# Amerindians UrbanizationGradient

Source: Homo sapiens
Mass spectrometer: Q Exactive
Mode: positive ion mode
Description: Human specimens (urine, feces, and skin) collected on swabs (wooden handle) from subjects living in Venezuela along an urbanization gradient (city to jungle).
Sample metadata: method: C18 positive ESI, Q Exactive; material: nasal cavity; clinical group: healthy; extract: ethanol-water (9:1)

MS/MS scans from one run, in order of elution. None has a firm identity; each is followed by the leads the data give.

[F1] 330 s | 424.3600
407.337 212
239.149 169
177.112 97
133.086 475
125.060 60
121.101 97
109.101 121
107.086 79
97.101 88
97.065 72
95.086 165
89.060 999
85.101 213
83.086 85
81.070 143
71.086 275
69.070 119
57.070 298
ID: Fragments: 85.101 C6H13+, 71.086 C5H11+, 57.070 C4H9+. [M+NH4]+ of C22H46O6; a weak lead is Laureth-5, CCCCCCCCCCCCOCCOCCOCCOCCOCCO or something close to it. Class: Organooxygen compounds.
Structure candidates for C22H46O6 [M+NH4]+, most likely first: 0.66 Laureth-5, CCCCCCCCCCCCOCCOCCOCCOCCOCCO | 0.07 CCCCCC(C)CCCCCOCCOCCOCCOCCOCCO | 0.06 CCCCCCCCC(C)CCOCCOCCOCCOCCOCCO | 0.03 CCCCCCC(C)CCCCOCCOCCOCCOCCOCCO | 0.18 something else

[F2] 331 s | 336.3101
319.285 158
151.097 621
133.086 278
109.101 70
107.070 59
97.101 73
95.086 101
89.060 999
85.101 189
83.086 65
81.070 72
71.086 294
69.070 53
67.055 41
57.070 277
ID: Losses from the precursor: NH3 to 319.285. Likely Triethylene Glycol Monododecyl Ether, CCCCCCCCCCCCOCCOCCOCCO or a close isomer (C18H38O4, [M+NH4]+). Class: Organooxygen compounds.
Structure candidates for C18H38O4 [M+NH4]+, most likely first: 0.78 Triethylene Glycol Monododecyl Ether, CCCCCCCCCCCCOCCOCCOCCO | 0.03 2-[2-[2-(10-methylundecoxy)ethoxy]ethoxy]ethanol, CC(C)CCCCCCCCCOCCOCCOCCO | 0.19 something else

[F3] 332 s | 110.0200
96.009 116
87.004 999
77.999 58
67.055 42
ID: Probably not a sample metabolite as such: magnesium adduct ion, MgC2H4N3O+. A better scan would help confirm this.

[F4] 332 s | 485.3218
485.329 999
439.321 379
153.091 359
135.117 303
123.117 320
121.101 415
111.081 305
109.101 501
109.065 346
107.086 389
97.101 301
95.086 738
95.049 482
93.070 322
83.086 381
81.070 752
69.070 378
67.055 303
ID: Fragments with one fitting formula: 123.117 C9H15+, 109.101 C8H13+, 107.086 C8H11+, 95.086 C7H11+, 93.070 C7H9+, 83.086 C6H11+, 81.070 C6H9+, 69.070 C5H9+. Tentative formulas, best first: C25H45N2O7+ 0.19.

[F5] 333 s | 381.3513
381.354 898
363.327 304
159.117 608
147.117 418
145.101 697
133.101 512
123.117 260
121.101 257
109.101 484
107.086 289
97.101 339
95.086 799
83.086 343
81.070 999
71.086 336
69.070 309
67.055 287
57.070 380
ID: Likely formula C28H48O2 ([M+H-2H2O]+, ion C28H45+). Class: Steroids and steroid derivatives.

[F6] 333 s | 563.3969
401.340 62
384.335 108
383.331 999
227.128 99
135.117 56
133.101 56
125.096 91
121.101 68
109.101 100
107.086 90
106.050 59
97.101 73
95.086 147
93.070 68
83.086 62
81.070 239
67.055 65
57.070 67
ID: Tentative composition C33H55O7+.

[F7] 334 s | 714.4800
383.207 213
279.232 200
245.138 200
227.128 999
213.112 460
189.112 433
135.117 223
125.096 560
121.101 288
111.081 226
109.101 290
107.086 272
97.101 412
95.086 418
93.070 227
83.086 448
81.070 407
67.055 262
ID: Peaks explained: 227.128 C12H19O4+, 213.112 C11H17O4+, 189.112 C9H17O4+, 97.101 C7H13+, 95.086 C7H11+, 83.086 C6H11+. Tentative composition C38H68NO11+.

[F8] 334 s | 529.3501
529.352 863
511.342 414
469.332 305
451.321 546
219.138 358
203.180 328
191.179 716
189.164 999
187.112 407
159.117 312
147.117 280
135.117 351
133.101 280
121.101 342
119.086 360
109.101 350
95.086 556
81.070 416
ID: Losses from the precursor: H2O to 511.342, C2H4O2 to 469.332. Likely formula C30H50O6 ([M+Na]+, ion C30H50NaO6+). A better scan would help confirm this.

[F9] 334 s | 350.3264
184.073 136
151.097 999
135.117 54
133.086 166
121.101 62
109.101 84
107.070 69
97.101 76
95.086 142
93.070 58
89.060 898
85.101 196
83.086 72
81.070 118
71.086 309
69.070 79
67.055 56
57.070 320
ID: Fragment formulas: 151.097 C6H15O4+, 95.086 C7H11+, 85.101 C6H13+, 81.070 C6H9+, 71.086 C5H11+, 57.070 C4H9+. [M+NH4]+ of C19H40O4; a weak lead is 2-[2-(2-tridecoxyethoxy)ethoxy]ethanol, CCCCCCCCCCCCCOCCOCCOCCO or something close to it.
Structure candidates for C19H40O4 [M+NH4]+, most likely first: 0.55 2-[2-(2-tridecoxyethoxy)ethoxy]ethanol, CCCCCCCCCCCCCOCCOCCOCCO | 0.07 2-[2-[2-(11-methyldodecoxy)ethoxy]ethoxy]ethanol, CC(C)CCCCCCCCCCOCCOCCOCCO | 0.38 something else

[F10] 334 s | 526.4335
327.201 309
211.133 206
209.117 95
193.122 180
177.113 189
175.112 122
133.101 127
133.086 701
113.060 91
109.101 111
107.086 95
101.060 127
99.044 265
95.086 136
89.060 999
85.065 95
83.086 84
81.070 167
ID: Likely formula C27H56O8 ([M+NH4]+, ion C27H60NO8+). Class: Organooxygen compounds. A better scan would help confirm this.
Structure candidates for C27H56O8 [M+NH4]+, most likely first: 0.15 CCCCCCCCCCCCCOCCOCCOCCOCCOCCOCCOCCO | 0.08 CCCCCCCCCCCC(C)OCCOCCOCCOCCOCCOCCOCCO (in silico) | 0.77 something else

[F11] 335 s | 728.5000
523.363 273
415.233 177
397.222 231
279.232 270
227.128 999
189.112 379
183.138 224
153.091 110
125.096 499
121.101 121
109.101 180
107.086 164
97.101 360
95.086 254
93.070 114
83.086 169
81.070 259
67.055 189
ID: Fragments with one fitting formula: 109.101 C8H13+, 107.086 C8H11+, 97.101 C7H13+, 95.086 C7H11+, 93.070 C7H9+, 83.086 C6H11+, 81.070 C6H9+, 67.055 C5H7+. Tentative formulas, best first: C43H71NO6P+ 0.15.

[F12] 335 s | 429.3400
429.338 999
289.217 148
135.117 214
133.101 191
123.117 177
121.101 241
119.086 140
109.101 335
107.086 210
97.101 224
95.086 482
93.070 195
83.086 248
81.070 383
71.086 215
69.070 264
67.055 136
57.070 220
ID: Fragments with one fitting formula: 109.101 C8H13+, 97.101 C7H13+, 95.086 C7H11+, 83.086 C6H11+, 81.070 C6H9+, 71.086 C5H11+, 69.070 C5H9+, 57.070 C4H9+. Tentative formulas, best first: C25H49O3S+ 0.30.

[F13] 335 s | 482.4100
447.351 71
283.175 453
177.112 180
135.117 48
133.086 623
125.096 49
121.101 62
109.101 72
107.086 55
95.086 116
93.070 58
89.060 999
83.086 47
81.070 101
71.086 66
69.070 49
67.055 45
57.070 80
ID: Fragments with one fitting formula: 109.101 C8H13+, 107.086 C8H11+, 95.086 C7H11+, 93.070 C7H9+, 89.060 C4H9O2+, 81.070 C6H9+, 71.086 C5H11+, 57.070 C4H9+. Possible markers: 89.060 (polyethylene glycol unit).

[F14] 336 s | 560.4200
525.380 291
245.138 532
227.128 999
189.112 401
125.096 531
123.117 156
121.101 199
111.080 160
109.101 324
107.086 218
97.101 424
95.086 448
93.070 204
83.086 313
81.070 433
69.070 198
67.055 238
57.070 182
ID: Fragments: 245.138 C12H21O5+, 227.128 C12H19O4+, 189.112 C9H17O4+, 97.101 C7H13+, 95.086 C7H11+, 81.070 C6H9+. Tentative composition C30H58NO8+.

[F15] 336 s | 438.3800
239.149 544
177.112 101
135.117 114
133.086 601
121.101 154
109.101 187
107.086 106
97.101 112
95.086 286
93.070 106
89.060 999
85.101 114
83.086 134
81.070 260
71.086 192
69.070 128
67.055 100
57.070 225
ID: Likely formula C23H48O6 ([M+NH4]+, ion C23H52NO6+). A better scan would help confirm this.
Structure candidates for C23H48O6 [M+NH4]+, most likely first: 0.20 2-[2-[2-[2-(2-tridecoxyethoxy)ethoxy]ethoxy]ethoxy]ethanol, CCCCCCCCCCCCCOCCOCCOCCOCCOCCO | 0.80 something else

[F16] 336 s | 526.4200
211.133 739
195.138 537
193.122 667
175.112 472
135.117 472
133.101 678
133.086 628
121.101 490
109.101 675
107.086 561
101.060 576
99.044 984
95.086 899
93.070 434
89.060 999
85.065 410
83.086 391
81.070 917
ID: Fragments with one fitting formula: 135.117 C10H15+, 109.101 C8H13+, 107.086 C8H11+, 95.086 C7H11+, 93.070 C7H9+, 89.060 C4H9O2+, 83.086 C6H11+, 81.070 C6H9+. Possible markers: 89.060 (polyethylene glycol unit).

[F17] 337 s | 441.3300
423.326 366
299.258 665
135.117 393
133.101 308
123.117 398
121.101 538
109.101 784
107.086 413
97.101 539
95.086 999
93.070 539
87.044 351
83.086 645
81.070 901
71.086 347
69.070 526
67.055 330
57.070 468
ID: Fragments with one fitting formula: 109.101 C8H13+, 97.101 C7H13+, 95.086 C7H11+, 93.070 C7H9+, 83.086 C6H11+, 81.070 C6H9+, 69.070 C5H9+, 57.070 C4H9+. Tentative formulas, best first: C24H45N2O5+ 0.10.

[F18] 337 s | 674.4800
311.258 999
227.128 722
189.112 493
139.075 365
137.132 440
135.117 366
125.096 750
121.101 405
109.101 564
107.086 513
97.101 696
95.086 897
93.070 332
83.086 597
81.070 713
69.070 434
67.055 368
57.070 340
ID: Tentative composition C36H68NO10+.

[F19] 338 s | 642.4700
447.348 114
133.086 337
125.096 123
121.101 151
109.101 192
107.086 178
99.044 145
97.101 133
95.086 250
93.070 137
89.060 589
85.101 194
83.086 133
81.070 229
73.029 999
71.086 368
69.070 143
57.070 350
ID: Fragments with one fitting formula: 109.101 C8H13+, 95.086 C7H11+, 89.060 C4H9O2+, 85.101 C6H13+, 81.070 C6H9+, 73.029 C3H5O2+, 71.086 C5H11+, 57.070 C4H9+. Possible markers: 89.060 (polyethylene glycol unit).

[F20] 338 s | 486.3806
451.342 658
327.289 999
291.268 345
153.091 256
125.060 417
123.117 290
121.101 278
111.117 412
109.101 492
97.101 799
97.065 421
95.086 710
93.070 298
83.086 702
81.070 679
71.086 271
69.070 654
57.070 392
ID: Losses from the precursor: H2O + NH3 to 451.342. Fragment formulas: 327.289 C20H39O3+, 97.101 C7H13+, 95.086 C7H11+. Tentative composition C27H52NO6+.

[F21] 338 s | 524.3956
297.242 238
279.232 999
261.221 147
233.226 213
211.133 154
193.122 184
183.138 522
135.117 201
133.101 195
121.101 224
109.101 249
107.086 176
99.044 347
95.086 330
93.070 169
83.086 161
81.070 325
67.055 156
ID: Tentative composition C30H54NO6+. Another ion of the same compound would help confirm this.

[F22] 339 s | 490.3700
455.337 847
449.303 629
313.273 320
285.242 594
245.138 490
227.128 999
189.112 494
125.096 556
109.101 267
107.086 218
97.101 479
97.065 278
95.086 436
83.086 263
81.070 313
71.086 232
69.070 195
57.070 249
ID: Tentative composition C26H52NO7+.

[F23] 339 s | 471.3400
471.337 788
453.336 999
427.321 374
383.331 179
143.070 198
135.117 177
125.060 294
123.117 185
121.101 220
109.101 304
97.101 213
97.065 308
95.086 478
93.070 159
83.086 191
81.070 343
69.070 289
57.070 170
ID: Fragments with one fitting formula: 135.117 C10H15+, 123.117 C9H15+, 109.101 C8H13+, 97.101 C7H13+, 95.086 C7H11+, 83.086 C6H11+, 81.070 C6H9+, 69.070 C5H9+.

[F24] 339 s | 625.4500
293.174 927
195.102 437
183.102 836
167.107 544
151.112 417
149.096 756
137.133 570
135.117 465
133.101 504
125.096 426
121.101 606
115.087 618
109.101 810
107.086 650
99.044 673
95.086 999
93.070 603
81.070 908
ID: Tentative composition C32H65O11+. Another ion of the same compound would help confirm this.

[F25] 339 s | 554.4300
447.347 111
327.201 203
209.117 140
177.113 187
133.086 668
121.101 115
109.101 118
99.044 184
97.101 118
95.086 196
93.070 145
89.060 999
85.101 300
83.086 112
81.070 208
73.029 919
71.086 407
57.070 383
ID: Likely formula C28H56O9 ([M+NH4]+, ion C28H60NO9+). A better scan would help confirm this.
Structure candidates for C28H56O9 [M+NH4]+, most likely first: 0.18 CCCCCCCCCCCCCC(=O)OCCOCCOCCOCCOCCOCCOCCO | 0.82 something else
